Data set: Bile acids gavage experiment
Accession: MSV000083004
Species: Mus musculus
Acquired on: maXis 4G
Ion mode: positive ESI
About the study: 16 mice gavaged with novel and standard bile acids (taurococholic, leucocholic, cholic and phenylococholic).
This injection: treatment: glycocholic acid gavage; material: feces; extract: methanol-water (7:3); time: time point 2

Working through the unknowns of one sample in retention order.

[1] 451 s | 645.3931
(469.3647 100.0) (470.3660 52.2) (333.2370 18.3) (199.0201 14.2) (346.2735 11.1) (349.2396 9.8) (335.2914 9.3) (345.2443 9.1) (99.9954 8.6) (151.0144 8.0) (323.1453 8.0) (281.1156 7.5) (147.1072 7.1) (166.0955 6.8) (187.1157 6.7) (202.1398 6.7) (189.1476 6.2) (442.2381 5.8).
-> Tentative composition C35H58NaO9+.
Peaks:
  m/z 189.1476 C10H21O3+
  m/z 335.2914 C20H40NaO2+
  m/z 345.2443 C22H33O3+
  m/z 349.2396 C21H33O4+
  m/z 469.3647 C29H50NaO3+

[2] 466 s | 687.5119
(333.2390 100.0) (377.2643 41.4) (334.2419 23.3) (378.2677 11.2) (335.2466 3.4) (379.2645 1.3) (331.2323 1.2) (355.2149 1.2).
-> Tentative composition C38H75N2O4S2+. Another ion of the same compound would help confirm this.

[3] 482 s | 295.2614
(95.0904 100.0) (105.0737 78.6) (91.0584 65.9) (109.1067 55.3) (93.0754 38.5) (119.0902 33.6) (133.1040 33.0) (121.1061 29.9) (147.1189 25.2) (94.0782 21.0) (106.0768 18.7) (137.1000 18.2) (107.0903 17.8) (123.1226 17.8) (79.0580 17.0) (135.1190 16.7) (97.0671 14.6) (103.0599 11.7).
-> Composition C19H35O2+; not identified further. Some main peaks are unassigned, so the spectrum may be mixed.

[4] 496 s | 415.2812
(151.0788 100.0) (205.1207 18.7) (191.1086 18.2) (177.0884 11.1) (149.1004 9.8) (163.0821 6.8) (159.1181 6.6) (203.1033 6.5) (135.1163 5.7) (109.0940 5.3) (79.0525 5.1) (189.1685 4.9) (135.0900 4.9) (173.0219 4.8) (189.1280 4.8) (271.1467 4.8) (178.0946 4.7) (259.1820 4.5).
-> Tentative composition C26H39O4+. A better scan would help confirm this. Some main peaks are unassigned, so the spectrum may be mixed.

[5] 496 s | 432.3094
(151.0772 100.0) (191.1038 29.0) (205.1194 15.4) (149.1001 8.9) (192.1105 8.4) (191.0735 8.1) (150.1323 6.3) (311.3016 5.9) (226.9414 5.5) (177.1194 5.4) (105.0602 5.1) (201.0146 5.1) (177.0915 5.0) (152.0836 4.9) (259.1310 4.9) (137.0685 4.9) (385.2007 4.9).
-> Composition C26H42NO4+; not identified further. Some main peaks are unassigned, so the spectrum may be mixed.

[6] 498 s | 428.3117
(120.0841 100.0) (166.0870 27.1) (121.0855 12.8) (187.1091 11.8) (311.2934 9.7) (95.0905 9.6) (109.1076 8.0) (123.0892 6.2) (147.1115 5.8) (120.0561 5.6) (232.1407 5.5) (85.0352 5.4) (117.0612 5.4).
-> Composition C27H42NO3+; not identified further. A better scan would help confirm this. Some main peaks are unassigned, so the spectrum may be mixed.

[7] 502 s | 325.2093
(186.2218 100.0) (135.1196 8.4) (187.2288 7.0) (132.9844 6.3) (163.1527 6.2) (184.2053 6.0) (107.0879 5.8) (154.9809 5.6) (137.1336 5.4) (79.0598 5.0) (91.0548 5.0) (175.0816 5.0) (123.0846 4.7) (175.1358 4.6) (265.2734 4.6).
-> Fragments with one fitting formula: 137.1336 C10H17+. Tentative formulas, best first: C17H29N2O4+ 0.13.

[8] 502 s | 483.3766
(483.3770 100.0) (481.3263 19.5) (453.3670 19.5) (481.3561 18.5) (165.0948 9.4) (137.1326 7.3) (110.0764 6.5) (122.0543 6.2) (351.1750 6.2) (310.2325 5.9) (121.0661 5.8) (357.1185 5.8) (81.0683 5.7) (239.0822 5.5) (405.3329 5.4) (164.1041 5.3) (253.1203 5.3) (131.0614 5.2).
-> Precursor loses CH2O to 453.3670, C6H6 to 405.3329. Fragments with one fitting formula: 137.1326 C10H17+, 121.0661 C8H9O+.

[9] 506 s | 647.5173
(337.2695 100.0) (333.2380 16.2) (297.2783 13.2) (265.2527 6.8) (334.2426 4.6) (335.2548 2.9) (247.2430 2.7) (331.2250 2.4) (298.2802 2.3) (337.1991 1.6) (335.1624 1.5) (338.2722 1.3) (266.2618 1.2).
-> Tentative formulas, best first: C35H71N2O8+ 0.34.

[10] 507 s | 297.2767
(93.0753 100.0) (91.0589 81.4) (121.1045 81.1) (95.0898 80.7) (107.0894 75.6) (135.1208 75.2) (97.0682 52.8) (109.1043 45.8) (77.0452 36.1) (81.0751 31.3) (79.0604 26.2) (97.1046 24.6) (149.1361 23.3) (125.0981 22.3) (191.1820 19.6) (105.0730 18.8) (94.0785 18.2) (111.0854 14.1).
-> Composition C19H37O2+; not identified further. A better scan would help confirm this. Some main peaks are unassigned, so the spectrum may be mixed.

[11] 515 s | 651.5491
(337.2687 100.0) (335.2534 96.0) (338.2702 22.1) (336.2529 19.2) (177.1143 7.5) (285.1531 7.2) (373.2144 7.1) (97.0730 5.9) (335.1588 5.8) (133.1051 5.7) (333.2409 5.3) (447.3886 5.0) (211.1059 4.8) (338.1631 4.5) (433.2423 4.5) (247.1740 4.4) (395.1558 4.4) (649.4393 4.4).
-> Tentative composition C38H76NaO6+. A better scan would help confirm this.

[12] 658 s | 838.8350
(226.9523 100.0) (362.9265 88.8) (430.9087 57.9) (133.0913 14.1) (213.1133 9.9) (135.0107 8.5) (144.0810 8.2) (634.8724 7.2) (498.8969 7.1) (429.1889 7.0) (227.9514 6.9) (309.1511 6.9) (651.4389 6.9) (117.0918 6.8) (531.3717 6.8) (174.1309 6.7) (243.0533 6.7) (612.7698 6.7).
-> Reads as salt cluster ion (C12H12O24Na13+). A better scan would help confirm this.

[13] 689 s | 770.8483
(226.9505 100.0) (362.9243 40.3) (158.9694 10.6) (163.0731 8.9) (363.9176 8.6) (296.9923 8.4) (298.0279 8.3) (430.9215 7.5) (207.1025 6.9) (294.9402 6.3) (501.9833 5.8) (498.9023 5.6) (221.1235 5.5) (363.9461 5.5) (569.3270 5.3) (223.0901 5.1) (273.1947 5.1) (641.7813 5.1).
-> Reads as salt cluster ion (C11H7O18F6Na10+). A better scan would help confirm this.

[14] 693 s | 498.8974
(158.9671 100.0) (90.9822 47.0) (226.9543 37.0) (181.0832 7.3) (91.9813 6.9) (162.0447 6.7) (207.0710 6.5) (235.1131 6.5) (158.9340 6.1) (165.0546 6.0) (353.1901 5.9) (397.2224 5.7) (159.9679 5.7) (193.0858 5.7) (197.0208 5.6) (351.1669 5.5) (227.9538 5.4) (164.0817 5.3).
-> Likely inorganic or metal-containing ion. A better scan would help confirm this.

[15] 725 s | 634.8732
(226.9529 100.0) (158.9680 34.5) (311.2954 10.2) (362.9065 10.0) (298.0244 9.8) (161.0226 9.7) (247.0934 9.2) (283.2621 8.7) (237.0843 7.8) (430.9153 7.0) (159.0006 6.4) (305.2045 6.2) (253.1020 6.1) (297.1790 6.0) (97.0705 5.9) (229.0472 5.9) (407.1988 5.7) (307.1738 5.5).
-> Likely inorganic or metal-containing ion.

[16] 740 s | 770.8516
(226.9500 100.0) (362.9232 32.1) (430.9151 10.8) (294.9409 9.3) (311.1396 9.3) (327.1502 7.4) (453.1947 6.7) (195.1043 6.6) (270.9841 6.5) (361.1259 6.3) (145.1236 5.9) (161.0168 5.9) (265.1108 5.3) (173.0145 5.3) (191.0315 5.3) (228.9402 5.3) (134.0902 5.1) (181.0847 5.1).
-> Reads as salt cluster ion (C11H7O18F6Na10+). A better scan would help confirm this.

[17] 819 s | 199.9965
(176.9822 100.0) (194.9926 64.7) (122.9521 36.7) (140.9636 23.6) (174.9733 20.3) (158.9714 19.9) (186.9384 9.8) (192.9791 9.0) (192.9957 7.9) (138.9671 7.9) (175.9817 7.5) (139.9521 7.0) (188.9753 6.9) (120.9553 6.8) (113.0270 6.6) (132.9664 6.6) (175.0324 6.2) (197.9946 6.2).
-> Likely inorganic or metal-containing ion.
